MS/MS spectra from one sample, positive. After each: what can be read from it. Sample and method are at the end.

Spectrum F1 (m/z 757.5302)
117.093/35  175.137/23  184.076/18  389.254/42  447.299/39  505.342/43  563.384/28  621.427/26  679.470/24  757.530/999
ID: Ion formula probably C42H75N2NaO6P+. Another ion of the same compound would help confirm this. Elutes at 568 s.

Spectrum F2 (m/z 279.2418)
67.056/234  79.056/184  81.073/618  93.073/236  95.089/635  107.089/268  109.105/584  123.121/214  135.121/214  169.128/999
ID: Fragments with one fitting formula: 79.056 C6H7+, 67.056 C5H7+. No confident formula. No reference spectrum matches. Elutes at 422 s.

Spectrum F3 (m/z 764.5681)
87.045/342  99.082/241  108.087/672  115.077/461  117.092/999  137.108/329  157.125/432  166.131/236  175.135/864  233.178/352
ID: Ion formula probably C44H79NO7P+. A better scan would help confirm this. Elutes at 577 s.

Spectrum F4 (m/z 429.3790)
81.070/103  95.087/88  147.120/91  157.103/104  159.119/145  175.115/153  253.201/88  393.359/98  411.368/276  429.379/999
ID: Losses from the precursor: H2O to 411.368, 2 H2O to 393.359. Fragments with one fitting formula: 95.087 C7H11+. No confident formula. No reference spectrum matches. Elutes at 566 s.

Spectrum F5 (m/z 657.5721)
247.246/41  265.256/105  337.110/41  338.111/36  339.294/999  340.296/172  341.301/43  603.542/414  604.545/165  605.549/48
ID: Losses from the precursor: 3 H2O to 603.542. Ion formula probably C39H77O7+. Elutes at 582 s.

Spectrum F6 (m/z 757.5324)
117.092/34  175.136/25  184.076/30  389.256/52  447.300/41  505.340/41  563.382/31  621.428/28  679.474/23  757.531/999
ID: Ion formula probably C42H75N2NaO6P+. Another ion of the same compound would help confirm this. Elutes at 563 s.

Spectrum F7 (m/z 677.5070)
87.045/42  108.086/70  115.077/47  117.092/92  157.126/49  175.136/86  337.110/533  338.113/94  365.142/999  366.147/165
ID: Ion formula probably C37H70N2NaO7+. A better scan would help confirm this. Elutes at 541 s.

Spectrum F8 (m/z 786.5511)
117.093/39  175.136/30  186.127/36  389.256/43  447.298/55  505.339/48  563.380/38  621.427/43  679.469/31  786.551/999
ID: Tentatively the lipid PC O-36:6 (C44H78NO7P, [M+Na]+). Another ion of the same compound would help confirm this. Elutes at 575 s.

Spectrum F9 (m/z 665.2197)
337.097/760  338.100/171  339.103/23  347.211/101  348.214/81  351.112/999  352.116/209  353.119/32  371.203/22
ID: Ranked ion formulas (unconfirmed): C35H37O13+ 0.09. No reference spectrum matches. Elutes at 382 s.

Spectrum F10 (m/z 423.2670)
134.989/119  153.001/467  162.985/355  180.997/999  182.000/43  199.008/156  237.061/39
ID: Ranked ion formulas (unconfirmed): C23H39N2O3S+ 0.19. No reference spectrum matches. Elutes at 449 s.

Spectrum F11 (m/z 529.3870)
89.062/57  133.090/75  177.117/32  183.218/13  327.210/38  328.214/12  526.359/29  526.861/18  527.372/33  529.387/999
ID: Fragments with one fitting formula: 89.062 C4H9O2+. Possible markers: 89.062 (polyethylene glycol unit). Ranked ion formulas (unconfirmed): C28H53N2O7+ 0.11. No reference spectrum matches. Elutes at 461 s.

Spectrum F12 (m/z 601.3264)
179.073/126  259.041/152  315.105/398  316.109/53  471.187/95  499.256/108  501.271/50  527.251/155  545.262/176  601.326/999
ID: Losses from the precursor: C4H8 to 545.262. Ranked ion formulas (unconfirmed): C30H49O12+ 0.10. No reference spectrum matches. Elutes at 494 s.

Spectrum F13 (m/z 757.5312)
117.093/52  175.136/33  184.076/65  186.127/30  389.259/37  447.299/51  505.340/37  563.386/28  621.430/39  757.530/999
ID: Ion formula probably C42H75N2NaO6P+. Another ion of the same compound would help confirm this. Elutes at 561 s.

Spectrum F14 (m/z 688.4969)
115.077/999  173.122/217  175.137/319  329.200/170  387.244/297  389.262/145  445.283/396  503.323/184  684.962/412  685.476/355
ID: Ion formula probably C37H70NO10+. Another ion of the same compound would help confirm this. Elutes at 547 s.

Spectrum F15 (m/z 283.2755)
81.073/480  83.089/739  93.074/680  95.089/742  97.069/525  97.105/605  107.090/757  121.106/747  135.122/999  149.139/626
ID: No confident formula. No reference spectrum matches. Elutes at 431 s.

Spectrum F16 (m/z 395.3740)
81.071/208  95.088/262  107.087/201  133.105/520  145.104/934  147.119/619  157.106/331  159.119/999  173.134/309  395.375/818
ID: Fragments with one fitting formula: 107.087 C8H11+, 81.071 C6H9+. No confident formula. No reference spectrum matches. Elutes at 554 s.

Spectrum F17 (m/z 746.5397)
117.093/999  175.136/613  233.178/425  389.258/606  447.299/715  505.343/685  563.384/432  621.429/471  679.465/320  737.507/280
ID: Fragments with one fitting formula: 117.093 C6H13O2+. Ranked ion formulas (unconfirmed): C40H76NO11+ 0.16. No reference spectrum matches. Elutes at 563 s.

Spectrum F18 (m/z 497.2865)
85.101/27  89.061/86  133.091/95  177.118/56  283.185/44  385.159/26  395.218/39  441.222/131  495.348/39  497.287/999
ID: Losses from the precursor: C4H8 to 441.222. Fragments with one fitting formula: 89.061 C4H9O2+, 85.101 C6H13+. Possible markers: 89.061 (polyethylene glycol unit). No confident formula. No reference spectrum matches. Elutes at 464 s.

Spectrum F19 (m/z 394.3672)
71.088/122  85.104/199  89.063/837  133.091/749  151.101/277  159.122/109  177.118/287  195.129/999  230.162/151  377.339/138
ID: Losses from the precursor: NH3 to 377.339. Fragments with one fitting formula: 71.088 C5H11+. No confident formula. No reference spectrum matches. Elutes at 451 s.

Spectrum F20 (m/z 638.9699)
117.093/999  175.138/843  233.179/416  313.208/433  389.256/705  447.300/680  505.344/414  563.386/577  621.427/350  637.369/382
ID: Fragments with one fitting formula: 117.093 C6H13O2+. No confident formula. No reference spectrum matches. Elutes at 517 s.

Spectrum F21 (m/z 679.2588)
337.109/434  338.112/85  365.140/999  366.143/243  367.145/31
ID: Ranked ion formulas (unconfirmed): C33H43O15+ 0.41; C31H44NaO15+ 0.10. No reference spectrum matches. Elutes at 581 s.

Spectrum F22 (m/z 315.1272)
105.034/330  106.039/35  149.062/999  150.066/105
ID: [M+H]+ of C18H18O5; probably Diethylene glycol dibenzoate, O=C(OCCOCCOC(=O)c1ccccc1)c1ccccc1 or a near isomer. Elutes at 561 s.
Chance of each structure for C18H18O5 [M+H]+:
Diethylene glycol dibenzoate, O=C(OCCOCCOC(=O)c1ccccc1)c1ccccc1, p=0.45
not listed, p=0.55

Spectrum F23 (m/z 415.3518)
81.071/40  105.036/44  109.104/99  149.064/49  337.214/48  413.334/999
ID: Ranked ion formulas (unconfirmed): C23H47N2O4+ 0.18. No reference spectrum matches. Elutes at 485 s.

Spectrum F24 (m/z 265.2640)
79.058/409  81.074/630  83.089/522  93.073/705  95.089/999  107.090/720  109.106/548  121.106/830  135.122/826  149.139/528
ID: Ion formula probably C17H33N2+. Much of the strong signal is not assigned to this ion. Elutes at 432 s.

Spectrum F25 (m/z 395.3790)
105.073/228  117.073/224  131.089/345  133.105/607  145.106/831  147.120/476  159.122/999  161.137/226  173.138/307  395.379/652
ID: No confident formula. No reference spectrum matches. Elutes at 467 s.

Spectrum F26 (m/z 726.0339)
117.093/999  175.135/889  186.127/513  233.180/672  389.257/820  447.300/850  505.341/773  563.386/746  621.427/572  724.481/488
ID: Fragments with one fitting formula: 117.093 C6H13O2+. No confident formula. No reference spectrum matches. Elutes at 553 s.

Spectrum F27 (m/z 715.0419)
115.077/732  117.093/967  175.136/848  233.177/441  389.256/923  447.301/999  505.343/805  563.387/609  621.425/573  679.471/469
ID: Fragments with one fitting formula: 117.093 C6H13O2+, 115.077 C6H11O2+. No confident formula. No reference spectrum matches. Elutes at 555 s.

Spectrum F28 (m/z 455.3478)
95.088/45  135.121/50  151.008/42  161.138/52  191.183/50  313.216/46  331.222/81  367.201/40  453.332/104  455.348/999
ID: Ion formula probably C30H47O3+. A better scan would help confirm this. Elutes at 478 s.

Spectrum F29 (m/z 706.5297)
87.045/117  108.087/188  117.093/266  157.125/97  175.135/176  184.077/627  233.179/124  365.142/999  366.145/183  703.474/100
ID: Fragments with one fitting formula: 157.125 C9H17O2+, 117.093 C6H13O2+, 87.045 C4H7O2+. No confident formula. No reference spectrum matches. Elutes at 551 s.

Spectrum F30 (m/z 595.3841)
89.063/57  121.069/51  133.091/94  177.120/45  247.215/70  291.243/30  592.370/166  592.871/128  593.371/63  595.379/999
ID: Ion formula probably C31H56NaO9+. A better scan would help confirm this. Elutes at 421 s.

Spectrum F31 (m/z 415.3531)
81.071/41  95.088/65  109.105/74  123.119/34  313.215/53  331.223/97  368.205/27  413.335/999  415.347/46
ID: Fragments with one fitting formula: 95.088 C7H11+. Ranked ion formulas (unconfirmed): C23H47N2O4+ 0.50. The first would be C23H46N2O4 as [M+H]+. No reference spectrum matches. Elutes at 478 s.

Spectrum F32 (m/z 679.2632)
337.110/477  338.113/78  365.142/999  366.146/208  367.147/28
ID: Ranked ion formulas (unconfirmed): C33H43O15+ 0.24. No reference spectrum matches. Elutes at 550 s.

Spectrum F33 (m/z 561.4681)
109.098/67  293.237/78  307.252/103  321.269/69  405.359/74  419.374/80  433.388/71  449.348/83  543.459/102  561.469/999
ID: Losses from the precursor: H2O to 543.459. No confident formula. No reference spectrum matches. Elutes at 409 s.

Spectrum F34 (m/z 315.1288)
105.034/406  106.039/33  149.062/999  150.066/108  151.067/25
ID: Ranked ion formulas (unconfirmed): C16H19N4OS+ 0.32. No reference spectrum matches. Elutes at 546 s.

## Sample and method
Source: Homo sapiens
Mass spectrometer: maXis
Study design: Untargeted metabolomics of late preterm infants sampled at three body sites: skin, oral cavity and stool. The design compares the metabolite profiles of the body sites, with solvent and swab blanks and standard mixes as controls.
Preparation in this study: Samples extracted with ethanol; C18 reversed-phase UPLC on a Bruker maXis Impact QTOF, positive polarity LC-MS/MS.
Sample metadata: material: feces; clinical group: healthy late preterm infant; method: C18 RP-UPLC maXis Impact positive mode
